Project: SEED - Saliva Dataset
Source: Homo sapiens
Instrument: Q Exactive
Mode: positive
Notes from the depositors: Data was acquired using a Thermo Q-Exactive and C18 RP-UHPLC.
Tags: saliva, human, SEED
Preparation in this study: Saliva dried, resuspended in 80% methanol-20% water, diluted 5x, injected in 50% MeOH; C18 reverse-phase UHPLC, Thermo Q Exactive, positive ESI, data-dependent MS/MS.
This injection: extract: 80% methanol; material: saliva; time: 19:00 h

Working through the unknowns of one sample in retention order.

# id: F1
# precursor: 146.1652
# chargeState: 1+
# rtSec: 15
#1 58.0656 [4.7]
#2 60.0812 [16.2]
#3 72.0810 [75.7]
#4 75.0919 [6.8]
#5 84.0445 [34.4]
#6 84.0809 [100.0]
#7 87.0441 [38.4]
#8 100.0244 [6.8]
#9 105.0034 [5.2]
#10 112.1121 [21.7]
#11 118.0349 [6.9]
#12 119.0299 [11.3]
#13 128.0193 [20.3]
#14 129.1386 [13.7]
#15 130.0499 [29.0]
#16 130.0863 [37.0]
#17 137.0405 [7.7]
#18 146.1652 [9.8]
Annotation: [M+H]+ of C7H19N3, probably spermidine, NCCCCNCCCN. Some main peaks are unassigned, so the spectrum may be mixed.

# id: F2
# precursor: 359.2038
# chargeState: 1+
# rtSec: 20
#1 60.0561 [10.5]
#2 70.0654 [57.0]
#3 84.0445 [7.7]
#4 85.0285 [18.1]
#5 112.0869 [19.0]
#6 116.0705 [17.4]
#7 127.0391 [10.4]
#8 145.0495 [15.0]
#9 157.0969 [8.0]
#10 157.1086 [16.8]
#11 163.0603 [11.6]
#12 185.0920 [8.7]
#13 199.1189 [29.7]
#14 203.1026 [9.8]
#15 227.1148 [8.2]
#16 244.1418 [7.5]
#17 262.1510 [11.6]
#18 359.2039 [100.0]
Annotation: [M+H]+ of C14H26N6O5; a weak lead is Arg-Ser-Pro, NC(N)=NCCCC(N)C(=O)NC(CO)C(=O)N1CCCC1C(=O)O or something close to it.
Chance of each structure for C14H26N6O5 [M+H]+: Arg-Ser-Pro, NC(N)=NCCCC(N)C(=O)NC(CO)C(=O)N1CCCC1C(=O)O 0.58; none of these 0.42
Annotated peaks: 359.2039 = C14H27N6O5+ (precursor); 262.1510 = C9H20N5O4+ loss of C5H7NO; 227.1148 = C9H15N4O3+; 203.1026 = C8H15N2O4+; 199.1189 = C8H15N4O2+; 185.0920 = C8H13N2O3+; 163.0603 = C6H11O5+; 157.1086 = C6H13N4O+; 157.0969 = C7H13N2O2+; 145.0495 = C6H9O4+; 127.0391 = C6H7O3+; 116.0705 = C5H10NO2+; 112.0869 = C5H10N3+; 85.0285 = C4H5O2+; 84.0445 = C4H6NO+; 70.0654 = C4H8N+

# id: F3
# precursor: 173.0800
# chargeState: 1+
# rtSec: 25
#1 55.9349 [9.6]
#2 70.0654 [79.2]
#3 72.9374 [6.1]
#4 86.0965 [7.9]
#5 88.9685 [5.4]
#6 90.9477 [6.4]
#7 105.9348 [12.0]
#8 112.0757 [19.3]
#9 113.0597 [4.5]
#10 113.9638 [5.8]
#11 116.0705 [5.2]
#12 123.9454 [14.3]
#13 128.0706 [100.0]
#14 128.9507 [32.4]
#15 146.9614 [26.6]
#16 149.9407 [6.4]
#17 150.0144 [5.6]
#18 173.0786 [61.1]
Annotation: Fragments with one fitting formula: 116.0705 C5H10NO2+, 70.0654 C4H8N+. Often a marker: 70.0654 (proline immonium); isomers are possible.

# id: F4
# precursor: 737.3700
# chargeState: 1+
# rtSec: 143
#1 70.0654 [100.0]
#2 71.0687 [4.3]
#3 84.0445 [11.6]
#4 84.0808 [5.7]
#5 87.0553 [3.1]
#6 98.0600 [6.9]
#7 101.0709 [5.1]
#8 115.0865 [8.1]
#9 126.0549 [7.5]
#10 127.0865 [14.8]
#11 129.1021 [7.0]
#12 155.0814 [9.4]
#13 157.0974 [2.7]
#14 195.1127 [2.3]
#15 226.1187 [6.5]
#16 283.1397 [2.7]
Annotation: Fragments with one fitting formula: 115.0865 C5H11N2O+, 101.0709 C4H9N2O+, 84.0808 C5H10N+, 84.0445 C4H6NO+, 70.0654 C4H8N+. Often a marker: 70.0654 (proline immonium); isomers are possible.

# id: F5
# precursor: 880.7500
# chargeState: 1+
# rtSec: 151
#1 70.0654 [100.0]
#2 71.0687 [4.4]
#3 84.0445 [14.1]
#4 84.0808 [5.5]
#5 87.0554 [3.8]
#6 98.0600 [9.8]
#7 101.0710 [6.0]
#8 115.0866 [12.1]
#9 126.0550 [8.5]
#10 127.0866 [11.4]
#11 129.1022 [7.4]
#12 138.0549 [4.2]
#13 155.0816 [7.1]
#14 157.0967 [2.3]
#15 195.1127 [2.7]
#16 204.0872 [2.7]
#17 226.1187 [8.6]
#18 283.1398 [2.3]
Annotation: Fragments with one fitting formula: 115.0866 C5H11N2O+, 101.0710 C4H9N2O+, 84.0808 C5H10N+, 84.0445 C4H6NO+, 70.0654 C4H8N+. Often a marker: 70.0654 (proline immonium); isomers are possible.

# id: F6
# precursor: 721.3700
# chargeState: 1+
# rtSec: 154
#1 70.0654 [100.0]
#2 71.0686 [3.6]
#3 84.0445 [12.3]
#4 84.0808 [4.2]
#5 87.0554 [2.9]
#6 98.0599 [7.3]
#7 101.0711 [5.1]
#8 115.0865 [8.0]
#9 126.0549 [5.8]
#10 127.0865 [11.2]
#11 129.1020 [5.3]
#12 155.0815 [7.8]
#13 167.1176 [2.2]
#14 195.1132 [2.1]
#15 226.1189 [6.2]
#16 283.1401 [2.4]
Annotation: Fragments with one fitting formula: 115.0865 C5H11N2O+, 101.0711 C4H9N2O+, 84.0445 C4H6NO+, 70.0654 C4H8N+. Often a marker: 70.0654 (proline immonium); isomers are possible.

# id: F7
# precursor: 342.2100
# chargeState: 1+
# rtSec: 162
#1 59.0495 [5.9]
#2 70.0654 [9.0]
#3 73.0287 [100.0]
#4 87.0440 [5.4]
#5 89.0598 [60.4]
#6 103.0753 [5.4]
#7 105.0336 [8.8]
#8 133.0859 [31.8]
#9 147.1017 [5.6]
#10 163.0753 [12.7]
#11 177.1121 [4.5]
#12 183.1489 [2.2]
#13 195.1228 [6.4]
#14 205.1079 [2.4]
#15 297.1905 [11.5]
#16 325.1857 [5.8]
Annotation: [M+NH4]+ of C14H28O8; best candidate, uncertain: COCCOCCOCCOCCOCCOCCOC=O. Likely class: Carboxylic acids and derivatives.
Chance of each structure for C14H28O8 [M+NH4]+: COCCOCCOCCOCCOCCOCCOC=O 0.52; formylmethyl hexaethylene glycol, O=CCOCCOCCOCCOCCOCCOCCO 0.04; none of these 0.44
Annotated peaks: 325.1857 = C14H29O8+ loss of NH3; 297.1905 = C13H29O7+ loss of CH3NO; 195.1228 = C8H19O5+; 177.1121 = C8H17O4+; 163.0753 = C10H11O2+; 147.1017 = C7H15O3+; 133.0859 = C6H13O3+; 105.0336 = C7H5O+; 103.0753 = C5H11O2+; 89.0598 = C4H9O2+; 87.0440 = C4H7O2+; 73.0287 = C3H5O2+; 59.0495 = C3H7O+

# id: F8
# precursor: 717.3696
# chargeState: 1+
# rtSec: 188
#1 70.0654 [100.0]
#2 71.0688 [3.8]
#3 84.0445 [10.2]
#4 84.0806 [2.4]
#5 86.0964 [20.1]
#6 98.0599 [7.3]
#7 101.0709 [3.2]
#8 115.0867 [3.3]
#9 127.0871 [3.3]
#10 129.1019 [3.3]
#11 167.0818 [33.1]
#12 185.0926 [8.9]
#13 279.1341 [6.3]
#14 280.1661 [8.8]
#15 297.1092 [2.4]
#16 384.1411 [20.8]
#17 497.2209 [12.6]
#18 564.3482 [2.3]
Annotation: Fragments with one fitting formula: 86.0964 C5H12N+, 84.0445 C4H6NO+, 70.0654 C4H8N+. Often a marker: 86.0964 (leucine or isoleucine immonium), 70.0654 (proline immonium); isomers are possible.

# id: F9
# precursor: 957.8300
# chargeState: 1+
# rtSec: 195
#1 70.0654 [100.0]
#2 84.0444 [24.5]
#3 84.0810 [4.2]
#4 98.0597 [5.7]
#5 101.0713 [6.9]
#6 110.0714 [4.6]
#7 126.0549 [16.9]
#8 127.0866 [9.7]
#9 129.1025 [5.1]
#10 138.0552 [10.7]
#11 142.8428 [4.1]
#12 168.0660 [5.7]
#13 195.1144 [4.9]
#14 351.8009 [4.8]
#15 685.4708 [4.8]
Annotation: Fragments with one fitting formula: 168.0660 C8H10NO3+, 101.0713 C4H9N2O+, 84.0444 C4H6NO+, 70.0654 C4H8N+. Often a marker: 84.0444 (glutamate or glutamine fragment), 70.0654 (proline immonium); isomers are possible.

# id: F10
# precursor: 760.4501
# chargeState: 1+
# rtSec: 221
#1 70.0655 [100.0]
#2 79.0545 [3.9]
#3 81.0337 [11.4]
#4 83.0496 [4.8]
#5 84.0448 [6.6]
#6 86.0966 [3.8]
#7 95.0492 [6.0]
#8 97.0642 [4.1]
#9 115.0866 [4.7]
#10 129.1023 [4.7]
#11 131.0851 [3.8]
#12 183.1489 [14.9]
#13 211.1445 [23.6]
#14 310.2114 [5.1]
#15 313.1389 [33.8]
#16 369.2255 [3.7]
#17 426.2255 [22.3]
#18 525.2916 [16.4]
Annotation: Fragments with one fitting formula: 84.0448 C4H6NO+, 70.0655 C4H8N+. Often a marker: 70.0655 (proline immonium); isomers are possible.

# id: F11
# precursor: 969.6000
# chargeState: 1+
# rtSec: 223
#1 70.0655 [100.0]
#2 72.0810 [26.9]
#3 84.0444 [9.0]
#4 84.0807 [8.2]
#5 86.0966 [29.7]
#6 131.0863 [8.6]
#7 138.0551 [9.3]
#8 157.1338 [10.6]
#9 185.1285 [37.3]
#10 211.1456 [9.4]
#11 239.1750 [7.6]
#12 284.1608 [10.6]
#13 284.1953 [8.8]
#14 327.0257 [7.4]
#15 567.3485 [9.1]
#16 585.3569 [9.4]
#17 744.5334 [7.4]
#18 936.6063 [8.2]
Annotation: Fragments with one fitting formula: 131.0863 C10H11+, 86.0966 C5H12N+, 84.0807 C5H10N+, 84.0444 C4H6NO+, 72.0810 C4H10N+, 70.0655 C4H8N+. Often a marker: 86.0966 (leucine or isoleucine immonium), 70.0655 (proline immonium); isomers are possible.

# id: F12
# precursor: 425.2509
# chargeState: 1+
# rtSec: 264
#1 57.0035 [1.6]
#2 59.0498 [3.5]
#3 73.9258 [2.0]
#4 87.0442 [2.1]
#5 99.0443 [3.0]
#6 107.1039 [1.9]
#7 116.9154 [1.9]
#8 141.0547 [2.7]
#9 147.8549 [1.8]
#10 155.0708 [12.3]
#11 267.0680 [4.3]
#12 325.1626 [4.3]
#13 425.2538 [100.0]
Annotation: Fragments with one fitting formula: 155.0708 C8H11O3+, 87.0442 C4H7O2+, 59.0498 C3H7O+.

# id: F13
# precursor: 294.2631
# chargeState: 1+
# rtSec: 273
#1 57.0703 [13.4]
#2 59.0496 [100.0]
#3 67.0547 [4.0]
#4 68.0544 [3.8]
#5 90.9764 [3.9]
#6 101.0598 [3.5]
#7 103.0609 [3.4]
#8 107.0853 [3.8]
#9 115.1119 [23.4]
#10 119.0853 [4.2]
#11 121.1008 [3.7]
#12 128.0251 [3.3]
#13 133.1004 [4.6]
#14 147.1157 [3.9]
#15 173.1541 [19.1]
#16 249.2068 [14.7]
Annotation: Ion formula probably C15H36NO4+.
Chance of each structure for C15H32O4 [M+NH4]+: 1-[2-[2-(2-ethoxypropoxy)propoxy]propoxy]butane, CCCCOCC(C)OCC(C)OCC(C)OCC 0.17; CCCCOC(C)COC(C)COC(C)COCC 0.04; none of these 0.79
Annotated peaks: 249.2068 = C13H29O4+ loss of C2H7N; 133.1004 = C10H13+; 119.0853 = C9H11+; 115.1119 = C7H15O+; 59.0496 = C3H7O+; 57.0703 = C4H9+

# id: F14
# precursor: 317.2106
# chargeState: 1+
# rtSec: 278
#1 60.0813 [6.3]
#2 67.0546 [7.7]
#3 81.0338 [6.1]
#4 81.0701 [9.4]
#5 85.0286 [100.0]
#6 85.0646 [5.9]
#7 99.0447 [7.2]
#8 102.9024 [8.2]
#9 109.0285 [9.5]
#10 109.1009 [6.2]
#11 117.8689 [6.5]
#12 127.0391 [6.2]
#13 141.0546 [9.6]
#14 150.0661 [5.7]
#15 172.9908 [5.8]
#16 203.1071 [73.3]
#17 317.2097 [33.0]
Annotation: C20H29O3+; most likely C20H28O3 as [M+H]+. No structure assigned.
Annotated peaks: 317.2097 = C20H29O3+ (precursor); 203.1071 = C13H15O2+; 141.0546 = C7H9O3+; 127.0391 = C6H7O3+; 109.1009 = C8H13+; 109.0285 = C6H5O2+; 99.0447 = C5H7O2+; 85.0646 = C5H9O+; 85.0286 = C4H5O2+; 81.0701 = C6H9+; 81.0338 = C5H5O+; 67.0546 = C5H7+

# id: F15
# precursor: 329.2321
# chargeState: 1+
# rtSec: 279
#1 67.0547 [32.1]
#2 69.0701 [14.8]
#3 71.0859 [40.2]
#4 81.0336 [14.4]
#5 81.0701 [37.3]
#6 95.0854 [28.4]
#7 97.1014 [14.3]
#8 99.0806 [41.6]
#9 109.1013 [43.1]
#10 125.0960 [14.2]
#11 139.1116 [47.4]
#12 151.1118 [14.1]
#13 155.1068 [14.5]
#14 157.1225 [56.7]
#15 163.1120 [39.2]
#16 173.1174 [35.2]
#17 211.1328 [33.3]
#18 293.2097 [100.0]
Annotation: C18H33O5+; most likely C18H32O5 as [M+H]+. No structure assigned.
Annotated peaks: 293.2097 = C18H29O3+ loss of 2 H2O; 211.1328 = C12H19O3+; 173.1174 = C9H17O3+; 163.1120 = C11H15O+; 157.1225 = C9H17O2+; 155.1068 = C9H15O2+; 151.1118 = C10H15O+; 139.1116 = C9H15O+; 125.0960 = C8H13O+; 109.1013 = C8H13+; 99.0806 = C6H11O+; 97.1014 = C7H13+; 95.0854 = C7H11+; 81.0701 = C6H9+; 81.0336 = C5H5O+; 71.0859 = C5H11+; 69.0701 = C5H9+; 67.0547 = C5H7+

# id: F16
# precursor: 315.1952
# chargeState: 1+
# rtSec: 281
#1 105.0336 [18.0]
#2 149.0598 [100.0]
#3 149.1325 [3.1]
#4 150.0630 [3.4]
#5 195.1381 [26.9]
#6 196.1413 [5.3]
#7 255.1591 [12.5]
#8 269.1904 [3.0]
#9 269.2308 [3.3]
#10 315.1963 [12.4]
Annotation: Ion formula probably C18H28NaO3+. Another ion of the same compound would help confirm this.
Annotated peaks: 315.1963 = C18H28NaO3+ (precursor); 195.1381 = C12H19O2+; 149.0598 = C9H9O2+; 105.0336 = C7H5O+

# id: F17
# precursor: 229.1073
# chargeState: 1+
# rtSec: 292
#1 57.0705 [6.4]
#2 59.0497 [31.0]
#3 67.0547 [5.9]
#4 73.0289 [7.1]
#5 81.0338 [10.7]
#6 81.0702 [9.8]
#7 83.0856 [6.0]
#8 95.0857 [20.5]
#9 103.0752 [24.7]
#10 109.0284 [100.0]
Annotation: [M+H]+ of C11H16O5, probably 5-[2-(2-methoxyethoxy)ethoxymethyl]furan-2-carbaldehyde, COCCOCCOCc1ccc(C=O)o1.
Chance of each structure for C11H16O5 [M+H]+: 5-[2-(2-methoxyethoxy)ethoxymethyl]furan-2-carbaldehyde, COCCOCCOCc1ccc(C=O)o1 0.74; none of these 0.26
Annotated peaks: 109.0284 = C6H5O2+ (piece *Cc1ccc(C=O)o1); 103.0752 = C5H11O2+; 95.0857 = C7H11+; 83.0856 = C6H11+; 81.0702 = C6H9+; 81.0338 = C5H5O+; 73.0289 = C3H5O2+; 67.0547 = C5H7+; 59.0497 = C3H7O+; 57.0705 = C4H9+

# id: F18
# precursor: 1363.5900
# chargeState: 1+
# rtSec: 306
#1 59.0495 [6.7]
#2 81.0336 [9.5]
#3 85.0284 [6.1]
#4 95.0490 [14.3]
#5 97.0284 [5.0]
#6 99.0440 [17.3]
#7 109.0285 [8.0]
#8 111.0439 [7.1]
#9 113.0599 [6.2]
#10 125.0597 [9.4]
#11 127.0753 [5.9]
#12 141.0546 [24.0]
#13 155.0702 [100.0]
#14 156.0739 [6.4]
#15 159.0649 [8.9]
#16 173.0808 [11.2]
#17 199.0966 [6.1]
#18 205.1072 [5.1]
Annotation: Fragments with one fitting formula: 85.0284 C4H5O2+, 59.0495 C3H7O+.

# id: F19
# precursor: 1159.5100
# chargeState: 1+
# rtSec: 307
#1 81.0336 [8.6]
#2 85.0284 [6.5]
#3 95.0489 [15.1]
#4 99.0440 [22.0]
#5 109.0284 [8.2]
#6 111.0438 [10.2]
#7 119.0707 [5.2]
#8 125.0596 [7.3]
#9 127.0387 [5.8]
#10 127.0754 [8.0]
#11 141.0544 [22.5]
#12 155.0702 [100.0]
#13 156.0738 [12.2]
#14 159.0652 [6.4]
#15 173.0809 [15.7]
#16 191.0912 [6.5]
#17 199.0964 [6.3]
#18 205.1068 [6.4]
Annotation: Fragments with one fitting formula: 119.0707 C5H11O3+, 85.0284 C4H5O2+.

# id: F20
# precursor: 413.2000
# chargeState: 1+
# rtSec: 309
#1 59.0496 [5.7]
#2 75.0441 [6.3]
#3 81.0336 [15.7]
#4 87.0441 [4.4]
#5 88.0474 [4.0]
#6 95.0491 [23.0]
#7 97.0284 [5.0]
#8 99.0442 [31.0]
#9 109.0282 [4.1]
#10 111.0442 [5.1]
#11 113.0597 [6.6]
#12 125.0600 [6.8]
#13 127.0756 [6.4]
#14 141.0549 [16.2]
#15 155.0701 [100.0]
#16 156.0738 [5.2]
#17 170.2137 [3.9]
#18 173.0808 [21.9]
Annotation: Fragments with one fitting formula: 75.0441 C3H7O2+, 59.0496 C3H7O+. Formula candidates: C17H33O11+ 0.29.

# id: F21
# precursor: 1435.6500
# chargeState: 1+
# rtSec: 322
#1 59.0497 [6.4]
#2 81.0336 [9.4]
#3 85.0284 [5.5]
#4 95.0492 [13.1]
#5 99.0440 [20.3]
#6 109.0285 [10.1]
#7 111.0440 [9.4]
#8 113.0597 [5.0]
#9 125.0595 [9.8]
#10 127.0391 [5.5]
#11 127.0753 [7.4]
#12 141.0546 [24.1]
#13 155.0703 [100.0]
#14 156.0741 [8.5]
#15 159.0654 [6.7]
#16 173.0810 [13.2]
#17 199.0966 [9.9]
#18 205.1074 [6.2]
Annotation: Fragments with one fitting formula: 85.0284 C4H5O2+, 59.0497 C3H7O+.

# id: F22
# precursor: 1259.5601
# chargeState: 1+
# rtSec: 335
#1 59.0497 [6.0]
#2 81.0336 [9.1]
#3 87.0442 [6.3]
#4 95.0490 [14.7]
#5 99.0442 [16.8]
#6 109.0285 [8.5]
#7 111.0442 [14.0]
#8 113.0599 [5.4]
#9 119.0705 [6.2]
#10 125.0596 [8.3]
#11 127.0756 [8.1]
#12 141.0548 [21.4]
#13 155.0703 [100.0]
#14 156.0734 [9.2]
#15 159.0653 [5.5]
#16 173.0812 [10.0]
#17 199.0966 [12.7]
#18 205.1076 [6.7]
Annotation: Fragments with one fitting formula: 119.0705 C5H11O3+, 87.0442 C4H7O2+, 59.0497 C3H7O+.

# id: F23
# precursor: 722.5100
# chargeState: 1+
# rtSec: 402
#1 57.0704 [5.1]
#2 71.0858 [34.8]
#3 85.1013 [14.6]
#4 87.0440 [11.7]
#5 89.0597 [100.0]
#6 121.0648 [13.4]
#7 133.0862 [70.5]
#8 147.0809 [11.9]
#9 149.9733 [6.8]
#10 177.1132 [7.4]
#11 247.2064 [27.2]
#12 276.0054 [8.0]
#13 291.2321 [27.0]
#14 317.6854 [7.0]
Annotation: [M+NH4]+ of C37H68O12; a weak lead is CCCCCCCCCc1ccc(OCCOCCOCCOCCOCCOCCOCCOCCOCCOCCOCCO)cc1 or something close to it.
Chance of each structure for C37H68O12 [M+NH4]+: CCCCCCCCCc1ccc(OCCOCCOCCOCCOCCOCCOCCOCCOCCOCCOCCO)cc1 0.37; CCCCCCC(C)(C)c1ccc(OCCOCCOCCOCCOCCOCCOCCOCCOCCOCCOCCO)cc1 0.11; CCC(C)CCC(CC)c1ccc(OCCOCCOCCOCCOCCOCCOCCOCCOCCOCCOCCO)cc1 0.06; none of these 0.46
Annotated peaks: 291.2321 = C19H31O2+; 247.2064 = C17H27O+; 177.1132 = C8H17O4+; 147.0809 = C10H11O+; 133.0862 = C6H13O3+; 121.0648 = C8H9O+; 89.0597 = C4H9O2+; 87.0440 = C4H7O2+; 85.1013 = C6H13+; 71.0858 = C5H11+; 57.0704 = C4H9+

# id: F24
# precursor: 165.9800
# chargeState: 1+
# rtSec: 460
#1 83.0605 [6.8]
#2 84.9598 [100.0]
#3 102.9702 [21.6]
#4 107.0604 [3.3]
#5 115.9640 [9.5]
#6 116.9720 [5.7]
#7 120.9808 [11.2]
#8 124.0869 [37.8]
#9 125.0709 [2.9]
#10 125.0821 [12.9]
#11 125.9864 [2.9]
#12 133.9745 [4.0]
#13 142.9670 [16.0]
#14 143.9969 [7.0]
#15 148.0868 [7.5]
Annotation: Likely inorganic or metal-containing ion.

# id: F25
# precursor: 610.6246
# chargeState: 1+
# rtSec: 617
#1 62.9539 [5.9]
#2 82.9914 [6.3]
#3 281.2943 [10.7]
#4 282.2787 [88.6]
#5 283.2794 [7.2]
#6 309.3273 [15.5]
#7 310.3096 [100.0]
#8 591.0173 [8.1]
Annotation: Formula candidates: C38H80N3O2+ 0.73. The first would be C38H79N3O2 as [M+H]+. Assuming C38H80N3O2+: peaks explained: 310.3096 C20H40NO+, 309.3273 C20H41N2+, 282.2787 C18H36NO+, 281.2943 C18H37N2+.
